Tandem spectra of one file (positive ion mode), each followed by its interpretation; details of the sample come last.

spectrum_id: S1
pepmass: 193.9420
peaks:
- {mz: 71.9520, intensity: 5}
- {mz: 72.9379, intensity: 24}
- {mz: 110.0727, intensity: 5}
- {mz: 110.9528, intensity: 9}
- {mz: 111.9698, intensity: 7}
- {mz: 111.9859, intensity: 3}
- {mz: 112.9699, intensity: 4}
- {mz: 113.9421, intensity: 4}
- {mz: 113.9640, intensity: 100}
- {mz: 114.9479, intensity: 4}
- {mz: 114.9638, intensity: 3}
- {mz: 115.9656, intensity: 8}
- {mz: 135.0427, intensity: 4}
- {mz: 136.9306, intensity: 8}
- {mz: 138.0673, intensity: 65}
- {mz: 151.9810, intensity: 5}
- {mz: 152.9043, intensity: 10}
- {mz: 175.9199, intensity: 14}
Reads as inorganic or metal-containing ion. tR 706 s.

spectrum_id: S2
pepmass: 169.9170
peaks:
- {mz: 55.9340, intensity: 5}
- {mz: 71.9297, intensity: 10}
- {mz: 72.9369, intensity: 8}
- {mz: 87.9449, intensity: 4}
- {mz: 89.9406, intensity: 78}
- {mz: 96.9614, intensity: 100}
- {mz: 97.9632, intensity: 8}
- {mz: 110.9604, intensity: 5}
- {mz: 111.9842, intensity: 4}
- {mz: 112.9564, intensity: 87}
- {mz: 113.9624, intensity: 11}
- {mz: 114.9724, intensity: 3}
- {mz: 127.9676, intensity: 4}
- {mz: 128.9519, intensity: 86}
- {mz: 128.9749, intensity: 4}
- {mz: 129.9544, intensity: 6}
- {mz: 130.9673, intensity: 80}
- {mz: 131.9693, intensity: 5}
Reads as inorganic or metal-containing ion. tR 718 s.

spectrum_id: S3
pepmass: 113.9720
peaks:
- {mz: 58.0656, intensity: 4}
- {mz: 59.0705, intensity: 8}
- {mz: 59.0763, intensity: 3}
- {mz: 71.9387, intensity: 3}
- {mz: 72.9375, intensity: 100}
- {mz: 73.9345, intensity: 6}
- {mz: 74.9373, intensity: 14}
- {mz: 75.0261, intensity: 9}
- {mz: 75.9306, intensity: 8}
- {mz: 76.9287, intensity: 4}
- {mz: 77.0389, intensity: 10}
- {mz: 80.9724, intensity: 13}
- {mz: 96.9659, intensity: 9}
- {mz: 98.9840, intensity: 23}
Reads as inorganic or metal-containing ion. tR 722 s.

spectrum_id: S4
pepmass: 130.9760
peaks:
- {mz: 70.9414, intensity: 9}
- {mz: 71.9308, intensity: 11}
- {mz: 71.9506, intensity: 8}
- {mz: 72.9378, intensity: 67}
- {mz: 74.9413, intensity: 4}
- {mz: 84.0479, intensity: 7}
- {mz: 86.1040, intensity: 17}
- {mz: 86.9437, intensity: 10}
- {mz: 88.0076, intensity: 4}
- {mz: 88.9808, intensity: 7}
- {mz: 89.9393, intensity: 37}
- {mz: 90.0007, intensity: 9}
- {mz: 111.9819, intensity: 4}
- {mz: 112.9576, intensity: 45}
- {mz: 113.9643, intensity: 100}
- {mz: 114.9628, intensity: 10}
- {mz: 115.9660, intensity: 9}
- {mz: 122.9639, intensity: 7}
Reads as inorganic or metal-containing ion. tR 730 s.

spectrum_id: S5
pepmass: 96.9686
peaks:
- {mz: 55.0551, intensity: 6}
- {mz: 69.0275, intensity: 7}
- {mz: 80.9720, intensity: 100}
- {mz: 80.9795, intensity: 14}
Reads as inorganic or metal-containing ion. tR 744 s.

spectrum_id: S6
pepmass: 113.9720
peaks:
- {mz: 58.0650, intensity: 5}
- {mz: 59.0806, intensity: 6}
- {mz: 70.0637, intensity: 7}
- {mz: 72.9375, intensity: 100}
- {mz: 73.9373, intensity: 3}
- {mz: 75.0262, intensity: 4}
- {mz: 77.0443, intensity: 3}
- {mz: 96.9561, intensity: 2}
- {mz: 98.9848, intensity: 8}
Reads as inorganic or metal-containing ion. tR 753 s.

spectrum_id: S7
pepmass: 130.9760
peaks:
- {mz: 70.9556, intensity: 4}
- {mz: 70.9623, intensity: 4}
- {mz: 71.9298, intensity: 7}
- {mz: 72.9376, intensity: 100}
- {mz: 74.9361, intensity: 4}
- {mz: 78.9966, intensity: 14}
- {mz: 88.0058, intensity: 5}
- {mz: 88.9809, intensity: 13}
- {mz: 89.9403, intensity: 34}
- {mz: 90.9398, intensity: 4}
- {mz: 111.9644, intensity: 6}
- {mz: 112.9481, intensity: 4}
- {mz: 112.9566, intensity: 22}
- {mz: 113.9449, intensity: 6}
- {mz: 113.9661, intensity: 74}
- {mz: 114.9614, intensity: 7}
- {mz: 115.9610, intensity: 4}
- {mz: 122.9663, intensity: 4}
Reads as inorganic or metal-containing ion. tR 760 s.

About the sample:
Sample origin: Camellia sinensis
Material: green tea
Data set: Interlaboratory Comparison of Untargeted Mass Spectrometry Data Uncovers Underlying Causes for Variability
Tags: natural products, green tea, comparison
